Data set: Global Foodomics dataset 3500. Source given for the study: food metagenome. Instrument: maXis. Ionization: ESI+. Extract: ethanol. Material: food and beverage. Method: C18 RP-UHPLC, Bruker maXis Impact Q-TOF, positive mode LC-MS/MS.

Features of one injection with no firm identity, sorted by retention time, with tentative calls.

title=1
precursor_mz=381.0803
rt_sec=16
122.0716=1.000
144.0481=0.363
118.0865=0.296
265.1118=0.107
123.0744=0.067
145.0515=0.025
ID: Ion formula probably C15H18NaO10+. This scan alone may not settle the call. Estimated probability 0.89.

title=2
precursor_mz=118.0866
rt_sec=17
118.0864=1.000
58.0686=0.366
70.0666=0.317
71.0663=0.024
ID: The ion is C5H12NO2+.

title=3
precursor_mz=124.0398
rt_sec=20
124.0398=1.000 <C6H6NO2+ (precursor)>
80.0506=0.518 <C5H6N+ (CO2 lost)>
96.0454=0.395 <C5H6NO+ (CO lost)>
78.0350=0.335 <C5H4N+ (CH2O2 lost)>
79.0416=0.062 <C5H5N+•>
81.0532=0.040
97.0482=0.029
106.0300=0.021 <C6H4NO+ (H2O lost)>
122.0235=0.019
111.0314=0.011
ID: [M+H]+ of C6H5NO2, probably nicotinic acid, O=C(O)c1cccnc1. Likely class: Pyridines and derivatives. Estimated probability 0.89.
Ranked candidates for C6H5NO2 [M+H]+: nicotinic acid, O=C(O)c1cccnc1 89%; something else 11%

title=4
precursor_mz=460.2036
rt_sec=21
118.0867=1.000 <C5H12NO2+>
72.0821=0.226
136.0619=0.141 <C4H10NO4+>
116.0715=0.107 <C5H10NO2+>
119.0900=0.066
268.1058=0.066
145.0457=0.043
123.0572=0.021
ID: Ion formula probably C17H34NO13+. This ion alone may not settle the call. Estimated probability 0.55.

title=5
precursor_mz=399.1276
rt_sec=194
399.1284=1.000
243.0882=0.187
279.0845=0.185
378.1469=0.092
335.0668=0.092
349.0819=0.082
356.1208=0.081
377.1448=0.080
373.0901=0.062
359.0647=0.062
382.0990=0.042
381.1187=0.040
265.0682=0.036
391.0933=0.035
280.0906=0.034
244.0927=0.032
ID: [M+Na]+ of C17H20N4O6, probably Riboflavin, Cc1cc2nc3c(=O)[nH]c(=O)nc-3n(CC(O)C(O)C(O)CO)c2cc1C.

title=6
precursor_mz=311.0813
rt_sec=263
156.0771=1.000 <C6H10N3O2+ (piece *Nc1cc(OC)nc(OC)n1)>
156.0116=0.373 <C6H6NO2S+ (piece *S(=O)(=O)c1ccc(N)cc1)>
108.0447=0.365 <C6H6NO+>
92.0499=0.184 <C6H6N+ (piece *c1ccc(N)cc1)>
311.0805=0.158 <C12H15N4O4S+ (precursor)>
245.1032=0.118 <C12H13N4O2+ (H2O2S lost)>
154.0618=0.115 <C6H8N3O2+ (piece *Nc1cc(OC)nc(OC)n1)>
173.0587=0.084
218.0231=0.071 <C6H8N3O4S+ (piece *S(=O)(=O)Nc1cc(OC)nc(OC)n1)>
155.0683=0.065
157.0800=0.062
230.0810=0.044
127.0513=0.040 <C5H7N2O2+>
141.0539=0.039
110.0606=0.026
109.0467=0.023
157.0146=0.022
ID: [M+H]+ of C12H14N4O4S, probably Sulfadimethoxine, COc1cc(NS(=O)(=O)c2ccc(N)cc2)nc(OC)n1. Likely class: Benzene and substituted derivatives. Estimated probability 0.79.
Ranked candidates for C12H14N4O4S [M+H]+: Sulfadimethoxine, COc1cc(NS(=O)(=O)c2ccc(N)cc2)nc(OC)n1 79%; sulphamoprine, COc1cc(OC)nc(NS(=O)(=O)c2ccc(N)cc2)n1 9%; Sulfadoxine, COc1ncnc(NS(=O)(=O)c2ccc(N)cc2)c1OC 5%; something else 7%

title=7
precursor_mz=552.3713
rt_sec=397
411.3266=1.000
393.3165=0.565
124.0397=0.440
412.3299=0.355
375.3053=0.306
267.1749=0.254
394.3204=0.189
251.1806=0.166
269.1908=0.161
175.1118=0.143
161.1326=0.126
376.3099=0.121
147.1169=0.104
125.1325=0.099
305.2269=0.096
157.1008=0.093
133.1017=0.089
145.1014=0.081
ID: Small ions: 161.1326 C12H17+, 147.1169 C11H15+, 145.1014 C11H13+, 133.1017 C10H13+, 125.1325 C9H17+. Formula: undetermined. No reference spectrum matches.

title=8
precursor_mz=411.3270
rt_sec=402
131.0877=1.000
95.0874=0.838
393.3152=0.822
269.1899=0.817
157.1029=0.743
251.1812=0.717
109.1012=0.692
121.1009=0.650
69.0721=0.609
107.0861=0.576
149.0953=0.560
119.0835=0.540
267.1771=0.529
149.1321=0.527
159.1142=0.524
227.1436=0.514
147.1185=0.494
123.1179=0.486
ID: Ion formula probably C28H43O2+.

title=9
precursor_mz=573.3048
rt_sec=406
313.2746=1.000 <C19H37O3+>
314.2782=0.224
155.0111=0.132 <C3H8O5P+>
239.2386=0.038
335.0737=0.035
98.9851=0.034
315.2818=0.031
261.0398=0.023
173.0205=0.023
ID: Probably LPI 16:0, C25H49O12P, as [M+H]+. Estimated probability 0.90.

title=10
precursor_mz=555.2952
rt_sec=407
155.0104=1.000 <C3H8O5P+>
135.0117=0.836
152.0386=0.825
281.0809=0.470
313.2745=0.241 <C19H37O3+>
263.0704=0.203 <C17H11O3+>
130.0503=0.138
134.0264=0.127
109.1016=0.121 <C8H13+>
149.1308=0.115
314.2777=0.104
98.9832=0.103
81.0706=0.103 <C6H9+>
137.1334=0.102 <C10H17+>
317.0625=0.102
121.1031=0.089
239.2340=0.087
264.0494=0.087
ID: A weak lead: LPI 16:0, C25H49O12P, [M+H-H2O]+. This scan alone may not settle the call. Estimated probability 0.69.

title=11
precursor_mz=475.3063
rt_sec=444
179.1083=1.000 <C11H15O2+>
303.2336=0.343 <C20H31O2+>
215.1432=0.296 <C15H19O+>
161.0951=0.157
180.1097=0.151
233.1531=0.124
189.0947=0.113
207.1030=0.100 <C12H15O3+>
304.2378=0.098
125.1350=0.095
285.2205=0.066
201.1273=0.059 <C14H17O+>
177.0942=0.054
151.0776=0.049
83.0871=0.043
243.1370=0.041
149.0969=0.036
133.1043=0.035
ID: C28H43O6+; most likely C28H42O6 as [M+H]+. No structure assigned. Likely class: Prenol lipids. This ion alone may not settle the call. Estimated probability 0.79.

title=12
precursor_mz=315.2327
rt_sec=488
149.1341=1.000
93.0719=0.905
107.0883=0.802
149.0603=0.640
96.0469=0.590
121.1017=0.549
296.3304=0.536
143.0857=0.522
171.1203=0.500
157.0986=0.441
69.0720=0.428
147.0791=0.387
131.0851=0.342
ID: The ion is C21H31O2+. This ion alone may not settle the call. Much of the strong signal is not assigned to this ion.

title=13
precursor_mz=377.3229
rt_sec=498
157.1021=1.000 <C12H13+>
377.3223=0.902 <C28H41+ (precursor)>
159.1176=0.651 <C12H15+>
142.0781=0.110 <C11H10+•>
149.1336=0.108 <C11H17+>
171.1173=0.099 <C13H15+>
158.1064=0.096
252.1853=0.094
107.0869=0.090 <C8H11+>
160.1227=0.079
197.1336=0.069 <C15H17+>
237.1652=0.068 <C18H21+>
155.0856=0.056 <C12H11+>
251.1788=0.051
121.1038=0.050
211.1499=0.050 <C16H19+>
183.1180=0.042 <C14H15+>
135.1192=0.042
ID: Ion formula probably C28H41+. Estimated probability 0.75.

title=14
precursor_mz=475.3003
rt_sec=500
307.1116=1.000 <C16H20O4P+>
251.0462=0.823
363.1741=0.759 <C20H28O4P+>
308.1125=0.301
364.1825=0.200 <C20H29O4P+•>
419.2360=0.129 <C24H36O4P+ (C4H8 lost)>
472.3116=0.103
252.0525=0.095
457.3639=0.078
333.2352=0.045
473.3321=0.044
365.1923=0.037
ID: C28H44O4P+; most likely C28H43O4P as [M+H]+. No structure assigned. Likely class: Organic phosphoric acids and derivatives. Estimated probability 0.90.
Ranked candidates for C28H43O4P [M+H]+: bis(2,4-ditert-butylphenyl) hydrogen phosphate, CC(C)(C)c1ccc(OP(=O)(O)Oc2ccc(C(C)(C)C)cc2C(C)(C)C)c(C(C)(C)C)c1 30%; bis(2,6-ditert-butylphenyl) hydrogen phosphate, CC(C)(C)c1cccc(C(C)(C)C)c1OP(=O)(O)Oc1c(C(C)(C)C)cccc1C(C)(C)C 7%; CC(C)(C)CC(C)(C)c1ccc(OP(=O)(O)Oc2ccc(C(C)(C)CC(C)(C)C)cc2)cc1 4%; bis(3,5-ditert-butylphenyl) hydrogen phosphate, CC(C)(C)c1cc(OP(=O)(O)Oc2cc(C(C)(C)C)cc(C(C)(C)C)c2)cc(C(C)(C)C)c1 3%; something else 56%

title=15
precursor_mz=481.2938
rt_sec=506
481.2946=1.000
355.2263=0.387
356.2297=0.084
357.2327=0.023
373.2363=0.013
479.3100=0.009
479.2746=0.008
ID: C28H42NaO5+; most likely C28H42O5 as [M+Na]+. No structure assigned. Estimated probability 0.79.
Ranked candidates for C28H42O5 [M+Na]+: Chaxine B, CC(C)C(C)C=CC(C)C1CCC2C(=CC(=O)OC3(C)CCC(O)CC3=O)C(=O)CCC21C 30%; CC(C)C(C)C=CC(C)C1CCC2C(=CC(=O)OC3CCC(C)(O)C(=O)C3)C(=O)CCC21C 3%; something else 67%

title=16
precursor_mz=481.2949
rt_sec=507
481.2948=1.000 <C28H42NaO5+ (precursor)>
355.2264=0.385
356.2287=0.093
373.2366=0.016 <C21H34NaO4+>
357.2312=0.012
ID: C28H42NaO5+; most likely C28H42O5 as [M+Na]+. No structure assigned. Estimated probability 0.79.
Ranked candidates for C28H42O5 [M+Na]+: Chaxine B, CC(C)C(C)C=CC(C)C1CCC2C(=CC(=O)OC3(C)CCC(O)CC3=O)C(=O)CCC21C 30%; CC(C)C(C)C=CC(C)C1CCC2C(=CC(=O)OC3CCC(C)(O)C(=O)C3)C(=O)CCC21C 3%; something else 67%

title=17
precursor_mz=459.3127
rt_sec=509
315.2331=1.000 <C21H31O2+>
149.1333=0.952 <C11H17+>
219.2123=0.303 <C16H27+>
191.1079=0.298 <C12H15O2+>
316.2371=0.262
245.1548=0.221 <C16H21O2+>
147.1178=0.178 <C11H15+>
107.0864=0.156 <C8H11+>
163.1489=0.149 <C12H19+>
135.1173=0.137 <C10H15+>
121.1020=0.131 <C9H13+>
150.1365=0.121
173.0979=0.103
231.1397=0.103 <C15H19O2+>
125.1335=0.101 <C9H17+>
93.0708=0.094 <C7H9+>
199.1489=0.093 <C15H19+>
145.1016=0.083 <C11H13+>
ID: C28H43O5+; most likely C28H42O5 as [M+H]+. No structure assigned. Estimated probability 0.85.
Ranked candidates for C28H42O5 [M+H]+: Chaxine B, CC(C)C(C)C=CC(C)C1CCC2C(=CC(=O)OC3(C)CCC(O)CC3=O)C(=O)CCC21C 19%; something else 81%

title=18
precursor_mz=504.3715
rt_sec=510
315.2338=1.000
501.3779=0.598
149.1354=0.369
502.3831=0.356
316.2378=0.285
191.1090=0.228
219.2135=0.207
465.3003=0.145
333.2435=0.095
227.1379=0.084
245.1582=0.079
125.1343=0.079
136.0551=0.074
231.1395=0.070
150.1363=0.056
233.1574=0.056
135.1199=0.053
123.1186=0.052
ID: The ion is C30H50NO5+. This scan alone may not settle the call. Much of the strong signal is not assigned to this ion.

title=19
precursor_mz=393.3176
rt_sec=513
375.3062=1.000 <C28H39+ (H2O lost)>
249.1631=0.385
250.1720=0.349 <C19H22+•>
376.3110=0.308
157.1033=0.176
235.1485=0.164 <C18H19+>
183.1198=0.130
225.1672=0.123
377.3149=0.123
391.3667=0.114
379.3345=0.097
213.1628=0.096
181.1030=0.093
209.1334=0.089 <C16H17+>
251.1795=0.087 <C19H23+>
305.2270=0.086 <C23H29+ (C5H12O lost)>
172.1132=0.078
145.1029=0.075
ID: Ion formula probably C28H41O+. This scan alone may not settle the call. Estimated probability 0.79.

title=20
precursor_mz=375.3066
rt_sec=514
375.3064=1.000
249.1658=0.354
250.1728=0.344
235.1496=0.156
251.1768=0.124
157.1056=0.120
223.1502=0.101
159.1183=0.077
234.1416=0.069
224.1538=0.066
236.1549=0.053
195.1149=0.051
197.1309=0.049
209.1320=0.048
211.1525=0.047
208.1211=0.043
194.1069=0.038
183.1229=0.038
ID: Formula candidates: C28H39+ 0.74. Under C28H39+: peaks explained: 249.1658 C19H21+, 235.1496 C18H19+, 223.1502 C17H19+, 159.1183 C12H15+. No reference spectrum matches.

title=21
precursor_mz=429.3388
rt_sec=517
191.1089=1.000
173.0973=0.569 <C12H13O+>
393.3162=0.424 <C28H41O+ (2 H2O lost)>
411.3277=0.355 <C28H43O2+ (H2O lost)>
145.1033=0.283
241.1950=0.277 <C18H25+>
185.1326=0.257 <C14H17+>
133.1023=0.248 <C10H13+>
269.1901=0.238 <C19H25O+>
175.1139=0.232
147.1171=0.229 <C11H15+>
365.2860=0.225 <C26H37O+ (C2H8O2 lost)>
149.1322=0.211 <C11H17+>
159.1183=0.200 <C12H15+>
157.1029=0.189
131.0860=0.187 <C10H11+>
69.0708=0.169 <C5H9+>
187.1503=0.164
ID: C28H45O3+; most likely C28H44O3 as [M+H]+. No structure assigned. Estimated probability 0.73.
Ranked candidates for C28H44O3 [M+H]+: Ergosterol peroxide, CC(C)C(C)C=CC(C)C1CCC2C1(C)CCC1C23C=CC2(CC(O)CCC12C)OO3 24%; 3beta,5alpha-dihydroxyergosta-7,22-dien-6-one, CC(C)C(C)C=CC(C)C1CCC2C3=CC(=O)C4(O)CC(O)CCC4(C)C3CCC21C 22%; Ananstrep C, CC(C)C(C)C=CC(C)C1CCC2C3=C(CCC21C)C1(C)CCC(O)CC12OC2C3O 7%; something else 47%

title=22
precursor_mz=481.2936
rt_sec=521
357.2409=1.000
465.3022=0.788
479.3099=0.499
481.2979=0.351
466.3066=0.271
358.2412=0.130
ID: Ion formula probably C28H42NaO5+. This ion alone may not settle the call.

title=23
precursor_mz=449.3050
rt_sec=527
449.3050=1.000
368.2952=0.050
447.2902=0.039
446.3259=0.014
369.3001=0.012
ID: The ion is C28H42NaO3+. This ion alone may not settle the call.

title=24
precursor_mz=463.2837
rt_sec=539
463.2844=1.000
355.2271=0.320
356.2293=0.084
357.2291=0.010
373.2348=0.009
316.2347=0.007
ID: C28H40NaO4+; most likely C28H40O4 as [M+Na]+. No structure assigned. Estimated probability 0.76.
Ranked candidates for C28H40O4 [M+Na]+: Jiangxienone, CC(C)C(C)C=CC(C)C1CCC2C(=CC(=O)OC3(C)CCC=CC3=O)C(=O)CCC21C 48%; something else 52%

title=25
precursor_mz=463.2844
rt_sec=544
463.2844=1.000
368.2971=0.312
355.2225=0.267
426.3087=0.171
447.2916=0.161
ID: Ion formula probably C28H40NaO4+. This scan alone may not settle the call.
